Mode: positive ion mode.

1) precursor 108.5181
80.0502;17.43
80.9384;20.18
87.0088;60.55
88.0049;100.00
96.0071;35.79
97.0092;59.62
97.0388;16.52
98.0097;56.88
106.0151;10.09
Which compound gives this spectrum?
Not annotated. It comes off at 484 s.

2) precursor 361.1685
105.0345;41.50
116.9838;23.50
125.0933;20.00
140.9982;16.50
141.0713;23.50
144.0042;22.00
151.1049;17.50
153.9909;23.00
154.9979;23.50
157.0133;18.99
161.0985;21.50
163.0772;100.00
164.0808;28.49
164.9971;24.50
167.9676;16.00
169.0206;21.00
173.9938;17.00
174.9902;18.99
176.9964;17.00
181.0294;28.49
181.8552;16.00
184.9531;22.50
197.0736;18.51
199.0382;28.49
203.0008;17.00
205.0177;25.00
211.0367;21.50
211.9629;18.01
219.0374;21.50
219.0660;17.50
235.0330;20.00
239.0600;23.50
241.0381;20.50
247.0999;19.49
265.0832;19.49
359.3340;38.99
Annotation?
Low-mass fragments fit 141.0713 C11H9+. It comes off at 407 s.

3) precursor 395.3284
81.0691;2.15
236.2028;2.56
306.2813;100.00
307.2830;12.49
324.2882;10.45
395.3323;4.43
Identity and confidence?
Tentative formulas, best first: C23H43N2O3+ (score 0.48, explains 44%). It comes off at 286 s.

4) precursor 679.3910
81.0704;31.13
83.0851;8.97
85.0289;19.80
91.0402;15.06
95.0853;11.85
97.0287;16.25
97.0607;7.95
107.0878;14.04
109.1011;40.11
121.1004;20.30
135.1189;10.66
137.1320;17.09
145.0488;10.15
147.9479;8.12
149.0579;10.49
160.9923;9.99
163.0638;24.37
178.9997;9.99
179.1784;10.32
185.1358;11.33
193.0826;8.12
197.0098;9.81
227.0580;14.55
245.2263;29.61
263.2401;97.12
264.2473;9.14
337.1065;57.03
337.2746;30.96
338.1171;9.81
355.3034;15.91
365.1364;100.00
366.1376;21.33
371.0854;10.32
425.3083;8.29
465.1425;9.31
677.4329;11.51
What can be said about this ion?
Ion formula probably C37H59O9S+. It comes off at 292 s.
Fragment ions: 365.1364: C26H21S+; 355.3034: C22H43OS+; 337.2746: C21H37O3+; 337.1065: C24H17S+; 245.2263: C18H29+; 197.0098: C8H5O6+; 185.1358: C11H21S+; 109.1011: C8H13+; 97.0287: C5H5O2+; 95.0853: C7H11+; 91.0402: C3H7O3+; 85.0289: C4H5O2+; 83.0851: C6H11+; 81.0704: C6H9+

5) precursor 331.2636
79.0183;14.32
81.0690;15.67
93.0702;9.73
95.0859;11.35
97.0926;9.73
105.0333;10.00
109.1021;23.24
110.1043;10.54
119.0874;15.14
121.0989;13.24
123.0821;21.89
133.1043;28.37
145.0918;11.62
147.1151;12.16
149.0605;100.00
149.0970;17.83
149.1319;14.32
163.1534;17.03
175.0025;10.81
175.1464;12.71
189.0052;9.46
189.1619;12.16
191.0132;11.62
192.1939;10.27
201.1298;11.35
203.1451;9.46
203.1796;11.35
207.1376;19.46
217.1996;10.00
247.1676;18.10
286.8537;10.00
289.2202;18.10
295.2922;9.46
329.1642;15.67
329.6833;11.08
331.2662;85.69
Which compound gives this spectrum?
The ion is C22H35O2+. This scan alone may not settle the call. It comes off at 415 s.

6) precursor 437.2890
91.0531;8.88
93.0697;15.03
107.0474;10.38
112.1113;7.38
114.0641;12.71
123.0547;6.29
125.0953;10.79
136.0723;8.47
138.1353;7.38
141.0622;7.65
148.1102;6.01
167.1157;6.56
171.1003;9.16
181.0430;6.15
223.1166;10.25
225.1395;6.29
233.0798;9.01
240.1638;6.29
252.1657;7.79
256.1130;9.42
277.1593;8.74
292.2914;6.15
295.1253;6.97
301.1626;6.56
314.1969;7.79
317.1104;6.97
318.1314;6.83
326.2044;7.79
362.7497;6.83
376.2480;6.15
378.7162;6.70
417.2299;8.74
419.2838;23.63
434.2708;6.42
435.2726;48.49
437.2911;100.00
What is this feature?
Low-mass fragments fit 93.0697 C7H9+. It comes off at 204 s.

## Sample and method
Organism or sample type: Homo sapiens
Instrument: maXis
Preparation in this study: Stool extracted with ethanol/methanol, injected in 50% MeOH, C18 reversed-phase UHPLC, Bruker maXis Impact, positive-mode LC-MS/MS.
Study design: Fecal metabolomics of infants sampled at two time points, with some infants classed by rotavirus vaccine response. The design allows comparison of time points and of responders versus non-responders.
Material: stool
Recent antibiotic use: <1 month
Extract: ethanol extraction
Dataset: CMI - UVA Fecal Metabolomics 10.11.2018
MassIVE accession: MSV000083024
